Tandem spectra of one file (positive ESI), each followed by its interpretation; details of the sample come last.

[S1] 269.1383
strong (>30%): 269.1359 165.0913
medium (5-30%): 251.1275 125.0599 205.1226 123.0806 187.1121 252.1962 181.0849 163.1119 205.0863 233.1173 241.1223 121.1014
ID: Losses from the precursor: H2O to 251.1275, 2 H2O to 233.1173, CH2O2 + H2O to 205.1226, C6H10O4 to 123.0806. Formula candidates: C14H21O5+, score 0.89. If C14H21O5+: main product ions: 251.1275 C14H19O4+, 233.1173 C14H17O3+, 205.1226 C13H17O2+, 205.0863 C12H13O3+, 187.1121 C13H15O+, 165.0913 C10H13O2+, 163.1119 C11H15O+, 125.0599 C7H9O2+, 123.0806 C8H11O+, 121.1014 C9H13+. It comes off at 753 s.

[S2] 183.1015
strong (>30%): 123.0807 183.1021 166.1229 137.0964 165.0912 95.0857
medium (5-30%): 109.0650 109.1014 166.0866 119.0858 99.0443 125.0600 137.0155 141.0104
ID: Losses from the precursor: H2O to 165.0912, CH2O2 to 137.0964, C2H4O2 to 123.0807, C2H2O3 to 109.1014. By mass alone: 137.0964 C9H13O+, 125.0600 C7H9O2+, 123.0807 C8H11O+, 119.0858 C9H11+, 109.1014 C8H13+, 109.0650 C7H9O+, 99.0443 C5H7O2+, 95.0857 C7H11+. It comes off at 754 s.

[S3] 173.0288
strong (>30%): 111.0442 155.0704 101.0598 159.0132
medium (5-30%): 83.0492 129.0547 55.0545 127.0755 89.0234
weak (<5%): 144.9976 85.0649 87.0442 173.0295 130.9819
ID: By mass alone: 101.0598 C5H9O2+, 55.0545 C4H7+. It comes off at 755 s.

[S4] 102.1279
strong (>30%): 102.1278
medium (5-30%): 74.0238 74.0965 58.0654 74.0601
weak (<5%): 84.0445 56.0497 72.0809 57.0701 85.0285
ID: Likely formula C6H15N ([M+H]+, ion C6H16N+). It comes off at 756 s.

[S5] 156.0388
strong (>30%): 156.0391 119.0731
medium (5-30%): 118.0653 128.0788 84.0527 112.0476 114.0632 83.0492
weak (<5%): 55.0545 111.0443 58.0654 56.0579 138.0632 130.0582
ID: Unknown. It comes off at 757 s.

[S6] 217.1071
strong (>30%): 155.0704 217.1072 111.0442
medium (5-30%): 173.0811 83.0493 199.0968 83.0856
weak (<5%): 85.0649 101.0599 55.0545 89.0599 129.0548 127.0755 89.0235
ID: [M+H]+ of C10H16O5; a weak lead is Lactone G (AA-DEG), O=C1CCCCC(=O)OCCOCCO1 or something close to it. It comes off at 758 s.
Chance of each structure for C10H16O5 [M+H]+: Lactone G (AA-DEG), O=C1CCCCC(=O)OCCOCCO1 (0.47); none of these (0.53)
Fragment ions: 217.1072: C10H17O5+ precursor; 199.0968: C10H15O4+ (loss of H2O); 173.0811: C8H13O4+ (loss of C2H4O); 155.0704: C8H11O3+ (loss of C2H6O2); 111.0442: C6H7O2+; 101.0599: C5H9O2+; 89.0599: C4H9O2+; 85.0649: C5H9O+; 83.0856: C6H11+; 83.0493: C5H7O+; 55.0545: C4H7+

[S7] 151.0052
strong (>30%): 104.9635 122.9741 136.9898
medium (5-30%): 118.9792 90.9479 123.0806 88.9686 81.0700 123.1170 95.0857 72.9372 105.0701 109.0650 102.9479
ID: Reads as inorganic or metal-containing ion. It comes off at 759 s.

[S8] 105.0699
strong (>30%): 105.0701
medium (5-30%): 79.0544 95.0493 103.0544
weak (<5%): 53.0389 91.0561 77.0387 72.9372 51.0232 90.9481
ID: Composition C8H9+; not identified further. It comes off at 759 s.

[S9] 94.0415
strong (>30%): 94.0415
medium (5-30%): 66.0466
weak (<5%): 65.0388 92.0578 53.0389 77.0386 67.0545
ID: Losses from the precursor: CO to 66.0466. By mass alone: 65.0388 C5H5+. It comes off at 761 s.

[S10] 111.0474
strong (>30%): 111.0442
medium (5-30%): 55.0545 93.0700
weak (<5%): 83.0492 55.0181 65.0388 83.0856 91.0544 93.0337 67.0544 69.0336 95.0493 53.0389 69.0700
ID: No confident match or formula. It comes off at 761 s.

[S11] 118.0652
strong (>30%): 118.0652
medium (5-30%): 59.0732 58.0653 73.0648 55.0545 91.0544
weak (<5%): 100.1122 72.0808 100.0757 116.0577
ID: Composition C8H8N+; not identified further. It comes off at 761 s.

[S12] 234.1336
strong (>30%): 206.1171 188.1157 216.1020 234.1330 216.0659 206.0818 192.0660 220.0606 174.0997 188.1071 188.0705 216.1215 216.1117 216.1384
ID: Tentative composition C10H20NO5+. This ion alone may not settle the call. It comes off at 765 s.

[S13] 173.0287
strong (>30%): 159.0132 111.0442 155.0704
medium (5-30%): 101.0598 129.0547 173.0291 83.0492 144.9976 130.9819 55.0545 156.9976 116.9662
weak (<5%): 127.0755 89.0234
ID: By mass alone: 111.0442 C6H7O2+, 101.0598 C5H9O2+, 83.0492 C5H7O+, 55.0545 C4H7+. It comes off at 766 s.

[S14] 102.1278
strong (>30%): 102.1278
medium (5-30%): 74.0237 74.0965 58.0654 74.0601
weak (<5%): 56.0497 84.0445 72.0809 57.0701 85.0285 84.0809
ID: Likely formula C6H15N ([M+H]+, ion C6H16N+). It comes off at 766 s.

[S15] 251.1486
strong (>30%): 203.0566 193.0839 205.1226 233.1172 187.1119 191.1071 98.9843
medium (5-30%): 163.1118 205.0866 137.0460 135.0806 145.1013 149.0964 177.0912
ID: Tentative composition C11H23O6+. This spectrum alone may not be enough to confirm it. It comes off at 767 s.

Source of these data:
Mass spectrometer: Q Exactive HF
Sample metadata: method: LC-HRMS Q Exactive HF, positive mode; material: river surface water; extract: solid-phase extraction (HLB disk), acetonitrile/water 10:90; setting: river, Luxembourg monitoring
Project: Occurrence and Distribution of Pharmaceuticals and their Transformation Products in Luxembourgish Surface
